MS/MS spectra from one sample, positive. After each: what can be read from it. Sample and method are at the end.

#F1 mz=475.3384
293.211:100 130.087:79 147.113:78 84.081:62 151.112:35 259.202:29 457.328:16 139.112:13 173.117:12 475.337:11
Tentative composition C24H47N2O7+. Confidence 0.59. Eluted at 297 s.
Annotated peaks: 84.081 C5H10N+ | 130.087 C6H12NO2+ | 139.112 C9H15O+ | 147.113 C6H15N2O2+ | 151.112 C10H15O+ | 173.117 C9H17O3+ | 259.202 C13H27N2O3+ | 457.328 C24H45N2O6+ (H2O lost) | 475.337 precursor

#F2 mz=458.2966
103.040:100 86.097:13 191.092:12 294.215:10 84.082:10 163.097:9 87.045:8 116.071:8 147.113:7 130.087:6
Tentative composition C20H44NO10+. Another ion of the same compound would help confirm this. Confidence 0.71. Eluted at 299 s.
Annotated peaks: 87.045 C4H7O2+ | 103.040 C4H7O3+ | 163.097 C7H15O4+ | 191.092 C8H15O5+

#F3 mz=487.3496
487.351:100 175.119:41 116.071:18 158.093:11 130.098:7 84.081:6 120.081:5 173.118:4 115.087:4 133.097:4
Fragments with one fitting formula: 158.093 C6H12N3O2+, 133.097 C5H13N2O2+, 120.081 C8H10N+, 116.071 C5H10NO2+, 115.087 C5H11N2O+, 84.081 C5H10N+. Ranked ion formulas (unconfirmed): C24H47N4O6+, score 0.45. Eluted at 302 s.

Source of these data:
Species: Mus musculus
Mass spectrometer: Q Exactive
Study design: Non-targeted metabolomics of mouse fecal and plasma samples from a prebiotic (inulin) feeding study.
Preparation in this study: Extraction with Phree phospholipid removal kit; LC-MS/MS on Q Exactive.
Run details: extract: Phree phospholipid removal kit; treatment: inulin prebiotic; material: feces
Study: Plasma and Fecal Samples
Keywords: metabolomics, plasma
Accession: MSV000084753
